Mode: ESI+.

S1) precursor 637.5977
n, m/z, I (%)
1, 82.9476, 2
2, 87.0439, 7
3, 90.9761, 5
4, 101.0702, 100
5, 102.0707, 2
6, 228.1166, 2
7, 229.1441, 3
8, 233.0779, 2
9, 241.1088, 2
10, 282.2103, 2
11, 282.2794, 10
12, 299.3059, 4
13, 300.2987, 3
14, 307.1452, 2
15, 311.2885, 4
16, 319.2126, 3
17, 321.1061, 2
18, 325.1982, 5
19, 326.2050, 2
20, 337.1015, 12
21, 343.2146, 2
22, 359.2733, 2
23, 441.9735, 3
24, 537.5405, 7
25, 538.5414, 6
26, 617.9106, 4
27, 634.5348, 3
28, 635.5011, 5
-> Likely inorganic or metal-containing ion. This scan alone may not settle the call. Confidence 0.75. tR 627 s.

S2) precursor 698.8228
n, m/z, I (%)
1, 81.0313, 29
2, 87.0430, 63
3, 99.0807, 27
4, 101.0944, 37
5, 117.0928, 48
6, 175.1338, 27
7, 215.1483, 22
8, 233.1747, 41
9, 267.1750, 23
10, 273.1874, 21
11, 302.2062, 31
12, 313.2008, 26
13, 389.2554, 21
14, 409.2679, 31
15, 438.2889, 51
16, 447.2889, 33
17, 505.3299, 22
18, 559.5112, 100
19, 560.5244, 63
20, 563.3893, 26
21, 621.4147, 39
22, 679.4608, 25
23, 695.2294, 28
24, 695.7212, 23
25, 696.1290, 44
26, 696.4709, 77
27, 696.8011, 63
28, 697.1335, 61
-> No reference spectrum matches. Formula: undetermined. Low-mass fragments fit 99.0807 C6H11O+, 87.0430 C4H7O2+. tR 629 s.

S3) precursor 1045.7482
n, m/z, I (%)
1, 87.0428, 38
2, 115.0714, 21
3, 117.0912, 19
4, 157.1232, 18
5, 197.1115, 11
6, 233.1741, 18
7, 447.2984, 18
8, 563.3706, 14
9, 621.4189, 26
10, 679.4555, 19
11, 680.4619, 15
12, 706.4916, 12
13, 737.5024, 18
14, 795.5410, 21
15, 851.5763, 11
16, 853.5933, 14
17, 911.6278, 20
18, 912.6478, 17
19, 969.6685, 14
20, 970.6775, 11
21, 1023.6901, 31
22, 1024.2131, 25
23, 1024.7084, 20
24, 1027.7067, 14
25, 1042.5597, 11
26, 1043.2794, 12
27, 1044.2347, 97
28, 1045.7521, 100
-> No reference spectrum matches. Formula: undetermined. Low-mass fragments fit 117.0912 C6H13O2+. tR 629 s.

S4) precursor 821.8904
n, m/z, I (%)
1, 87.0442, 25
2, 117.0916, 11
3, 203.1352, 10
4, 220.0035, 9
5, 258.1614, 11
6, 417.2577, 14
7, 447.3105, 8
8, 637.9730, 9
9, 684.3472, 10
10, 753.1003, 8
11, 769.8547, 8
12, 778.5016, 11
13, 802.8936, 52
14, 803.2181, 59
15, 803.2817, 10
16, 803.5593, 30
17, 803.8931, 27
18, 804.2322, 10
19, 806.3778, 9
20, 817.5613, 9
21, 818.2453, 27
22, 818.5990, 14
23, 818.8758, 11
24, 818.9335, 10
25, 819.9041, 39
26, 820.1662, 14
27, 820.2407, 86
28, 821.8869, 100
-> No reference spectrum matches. Formula: undetermined. Low-mass fragments fit 117.0916 C6H13O2+, 87.0442 C4H7O2+. tR 630 s.

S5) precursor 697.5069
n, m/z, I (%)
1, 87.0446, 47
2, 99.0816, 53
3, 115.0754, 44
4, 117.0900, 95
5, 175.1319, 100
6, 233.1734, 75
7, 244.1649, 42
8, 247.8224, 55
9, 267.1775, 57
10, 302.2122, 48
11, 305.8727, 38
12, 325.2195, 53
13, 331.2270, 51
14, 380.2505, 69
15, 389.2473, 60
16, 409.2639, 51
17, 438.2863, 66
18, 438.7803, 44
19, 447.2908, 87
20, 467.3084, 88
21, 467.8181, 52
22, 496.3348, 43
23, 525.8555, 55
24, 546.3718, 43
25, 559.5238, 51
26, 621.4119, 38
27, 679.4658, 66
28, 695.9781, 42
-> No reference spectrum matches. Formula: undetermined. Low-mass fragments fit 115.0754 C6H11O2+, 87.0446 C4H7O2+. tR 633 s.

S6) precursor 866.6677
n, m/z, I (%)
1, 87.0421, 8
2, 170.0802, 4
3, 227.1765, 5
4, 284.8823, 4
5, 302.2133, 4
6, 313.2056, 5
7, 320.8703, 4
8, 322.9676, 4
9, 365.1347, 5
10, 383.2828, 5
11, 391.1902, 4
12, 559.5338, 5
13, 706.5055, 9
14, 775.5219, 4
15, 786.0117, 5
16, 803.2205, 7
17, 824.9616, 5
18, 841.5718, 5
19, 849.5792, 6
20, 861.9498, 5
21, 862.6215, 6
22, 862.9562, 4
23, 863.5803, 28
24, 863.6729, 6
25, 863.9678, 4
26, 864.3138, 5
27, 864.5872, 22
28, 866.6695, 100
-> Tentative composition C48H93NNaO10+. This ion alone may not settle the call. tR 638 s.

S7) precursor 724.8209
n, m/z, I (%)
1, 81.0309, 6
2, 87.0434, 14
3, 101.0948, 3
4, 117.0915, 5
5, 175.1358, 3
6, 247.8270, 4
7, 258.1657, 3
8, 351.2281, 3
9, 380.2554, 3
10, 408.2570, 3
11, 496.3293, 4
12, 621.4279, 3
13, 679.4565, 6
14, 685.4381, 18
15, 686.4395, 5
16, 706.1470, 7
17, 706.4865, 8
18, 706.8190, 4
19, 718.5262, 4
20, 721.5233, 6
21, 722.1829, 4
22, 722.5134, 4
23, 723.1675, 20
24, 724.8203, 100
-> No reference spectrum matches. Formula: undetermined. Low-mass fragments fit 117.0915 C6H13O2+, 87.0434 C4H7O2+. tR 643 s.

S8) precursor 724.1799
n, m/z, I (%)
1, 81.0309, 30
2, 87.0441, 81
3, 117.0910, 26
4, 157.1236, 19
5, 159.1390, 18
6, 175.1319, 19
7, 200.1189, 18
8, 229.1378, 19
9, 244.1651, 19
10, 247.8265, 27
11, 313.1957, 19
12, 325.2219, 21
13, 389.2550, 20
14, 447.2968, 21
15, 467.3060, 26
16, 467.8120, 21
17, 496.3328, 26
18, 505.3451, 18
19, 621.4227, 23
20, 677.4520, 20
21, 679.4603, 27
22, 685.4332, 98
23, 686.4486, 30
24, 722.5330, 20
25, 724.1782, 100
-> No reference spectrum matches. Formula: undetermined. Low-mass fragments fit 117.0910 C6H13O2+, 87.0441 C4H7O2+. tR 644 s.

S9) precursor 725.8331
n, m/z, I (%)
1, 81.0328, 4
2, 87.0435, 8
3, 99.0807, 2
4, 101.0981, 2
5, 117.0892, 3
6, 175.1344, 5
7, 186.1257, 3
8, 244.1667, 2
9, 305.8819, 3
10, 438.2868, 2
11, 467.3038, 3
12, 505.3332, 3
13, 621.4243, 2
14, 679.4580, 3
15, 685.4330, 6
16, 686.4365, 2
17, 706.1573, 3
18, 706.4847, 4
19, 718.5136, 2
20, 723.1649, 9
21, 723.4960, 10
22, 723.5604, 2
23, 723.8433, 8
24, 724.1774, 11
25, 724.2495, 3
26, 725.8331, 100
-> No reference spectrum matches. Formula: undetermined. Low-mass fragments fit 99.0807 C6H11O+, 87.0435 C4H7O2+. tR 645 s.

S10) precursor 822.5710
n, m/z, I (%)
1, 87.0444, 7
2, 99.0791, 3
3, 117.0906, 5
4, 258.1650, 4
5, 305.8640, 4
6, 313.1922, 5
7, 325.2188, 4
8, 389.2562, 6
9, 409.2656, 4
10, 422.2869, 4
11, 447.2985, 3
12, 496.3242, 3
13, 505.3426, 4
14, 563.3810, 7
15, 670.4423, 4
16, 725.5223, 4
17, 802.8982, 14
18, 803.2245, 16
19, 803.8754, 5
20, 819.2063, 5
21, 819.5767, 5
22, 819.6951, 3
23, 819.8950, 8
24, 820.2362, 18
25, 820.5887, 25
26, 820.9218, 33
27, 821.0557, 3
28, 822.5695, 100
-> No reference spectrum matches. Formula: undetermined. Low-mass fragments fit 87.0444 C4H7O2+. tR 647 s.

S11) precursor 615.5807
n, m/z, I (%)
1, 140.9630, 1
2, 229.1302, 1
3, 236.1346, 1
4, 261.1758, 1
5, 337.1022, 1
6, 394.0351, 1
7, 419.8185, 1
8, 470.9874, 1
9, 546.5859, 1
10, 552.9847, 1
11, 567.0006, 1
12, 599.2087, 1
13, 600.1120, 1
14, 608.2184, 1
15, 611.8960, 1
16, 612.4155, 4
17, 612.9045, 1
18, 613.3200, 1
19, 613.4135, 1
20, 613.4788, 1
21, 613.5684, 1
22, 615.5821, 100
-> Tentative composition C38H76N2NaO2+. This ion alone may not settle the call. tR 649 s.

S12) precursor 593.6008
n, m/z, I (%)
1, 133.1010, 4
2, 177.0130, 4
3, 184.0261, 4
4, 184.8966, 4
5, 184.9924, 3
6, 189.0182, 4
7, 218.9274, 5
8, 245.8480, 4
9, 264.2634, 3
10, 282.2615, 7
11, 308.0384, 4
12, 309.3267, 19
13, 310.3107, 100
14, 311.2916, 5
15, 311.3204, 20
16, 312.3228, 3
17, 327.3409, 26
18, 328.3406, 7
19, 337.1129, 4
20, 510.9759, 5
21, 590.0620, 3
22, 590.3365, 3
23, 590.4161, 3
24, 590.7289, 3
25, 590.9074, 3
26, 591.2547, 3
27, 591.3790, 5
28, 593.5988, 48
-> [M+H]+ of C38H76N2O2; a weak lead is CCCCCCCCCCCCCCCCCC(=O)NCCNC(=O)CCCCCCCCCCCCCCCCC or something close to it. This scan alone may not settle the call. Confidence 0.61. tR 650 s.
Peak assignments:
- 133.1010 C10H13+
- 309.3267 C20H41N2+
- 310.3107 C20H40NO+
- 593.5988 C38H77N2O2+ (precursor)
Possible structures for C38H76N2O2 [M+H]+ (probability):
- CCCCCCCCCCCCCCCCCC(=O)NCCNC(=O)CCCCCCCCCCCCCCCCC 0.61
- CC(C)CCCCCCCCCCCCCCC(=O)NCCNC(=O)CCCCCCCCCCCCCCC(C)C 0.07
- other 0.32

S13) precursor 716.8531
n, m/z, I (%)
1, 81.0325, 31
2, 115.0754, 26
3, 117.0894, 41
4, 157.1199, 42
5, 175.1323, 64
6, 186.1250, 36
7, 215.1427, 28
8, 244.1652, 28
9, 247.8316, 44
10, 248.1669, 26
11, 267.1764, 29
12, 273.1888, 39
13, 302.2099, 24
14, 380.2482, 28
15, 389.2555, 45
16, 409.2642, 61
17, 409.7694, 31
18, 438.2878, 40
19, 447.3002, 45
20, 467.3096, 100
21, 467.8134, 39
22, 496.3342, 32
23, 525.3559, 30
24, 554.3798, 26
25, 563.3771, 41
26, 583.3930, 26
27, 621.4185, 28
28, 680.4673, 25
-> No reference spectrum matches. Formula: undetermined. Low-mass fragments fit 115.0754 C6H11O2+. tR 656 s.

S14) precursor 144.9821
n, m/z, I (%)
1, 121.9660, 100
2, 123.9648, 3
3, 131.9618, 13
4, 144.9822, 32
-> Likely inorganic or metal-containing ion. Confidence 0.80. tR 662 s.

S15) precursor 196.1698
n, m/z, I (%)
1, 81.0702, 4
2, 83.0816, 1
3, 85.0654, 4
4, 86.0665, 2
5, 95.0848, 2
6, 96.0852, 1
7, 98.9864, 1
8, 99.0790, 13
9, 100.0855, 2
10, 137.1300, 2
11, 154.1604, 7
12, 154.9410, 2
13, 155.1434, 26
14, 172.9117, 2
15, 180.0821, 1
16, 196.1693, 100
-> Ion formula C12H22NO+; adduct and structure open. This scan alone may not settle the call. Confidence 0.96. tR 663 s.
Peak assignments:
- 81.0702 C6H9+
- 85.0654 C5H9O+
- 95.0848 C7H11+
- 155.1434 C10H19O+ (loss of C2H3N)
- 196.1693 C12H22NO+ (precursor)

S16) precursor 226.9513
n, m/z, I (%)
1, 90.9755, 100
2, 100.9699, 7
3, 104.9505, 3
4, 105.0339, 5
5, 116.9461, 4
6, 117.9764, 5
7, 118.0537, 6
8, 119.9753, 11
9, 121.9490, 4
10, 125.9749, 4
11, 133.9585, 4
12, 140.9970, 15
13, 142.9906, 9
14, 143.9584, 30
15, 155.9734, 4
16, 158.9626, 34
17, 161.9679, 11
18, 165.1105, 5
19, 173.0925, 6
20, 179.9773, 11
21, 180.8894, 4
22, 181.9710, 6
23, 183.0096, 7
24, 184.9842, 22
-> Likely inorganic or metal-containing ion. This scan alone may not settle the call. Confidence 0.78. tR 663 s.

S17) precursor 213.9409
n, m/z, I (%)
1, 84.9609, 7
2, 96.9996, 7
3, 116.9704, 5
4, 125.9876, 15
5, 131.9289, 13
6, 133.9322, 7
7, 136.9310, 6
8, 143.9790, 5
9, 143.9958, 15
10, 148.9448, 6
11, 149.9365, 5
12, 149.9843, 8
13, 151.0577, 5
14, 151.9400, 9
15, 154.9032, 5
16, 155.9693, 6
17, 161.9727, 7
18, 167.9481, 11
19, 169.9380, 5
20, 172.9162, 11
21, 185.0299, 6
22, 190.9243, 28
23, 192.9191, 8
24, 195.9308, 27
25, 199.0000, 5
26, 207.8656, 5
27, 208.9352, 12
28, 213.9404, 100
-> Likely inorganic or metal-containing ion. Confidence 0.65. tR 665 s.

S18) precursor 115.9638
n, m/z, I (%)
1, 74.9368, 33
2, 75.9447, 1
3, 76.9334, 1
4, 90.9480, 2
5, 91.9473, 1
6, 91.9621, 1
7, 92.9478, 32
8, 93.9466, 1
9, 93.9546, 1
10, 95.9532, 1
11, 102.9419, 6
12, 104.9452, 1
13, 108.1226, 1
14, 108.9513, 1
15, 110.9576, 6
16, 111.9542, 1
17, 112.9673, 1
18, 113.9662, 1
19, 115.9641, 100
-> Likely inorganic or metal-containing ion. Confidence 0.80. tR 666 s.

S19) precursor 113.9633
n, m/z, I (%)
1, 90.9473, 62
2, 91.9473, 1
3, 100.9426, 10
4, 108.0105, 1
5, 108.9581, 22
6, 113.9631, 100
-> Reads as iron adduct ion (FeC2H4NO+). This scan alone may not settle the call. Confidence 0.95. tR 667 s.

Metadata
Organism: Homo sapiens
Mass spectrometer: maXis
Preparation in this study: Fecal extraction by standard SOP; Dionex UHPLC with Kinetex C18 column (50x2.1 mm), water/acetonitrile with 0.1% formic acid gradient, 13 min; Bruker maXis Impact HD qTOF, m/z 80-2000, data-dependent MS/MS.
Material: feces
Project: Danone fermentation study
Keywords: fecal, fermentation, fermented foods
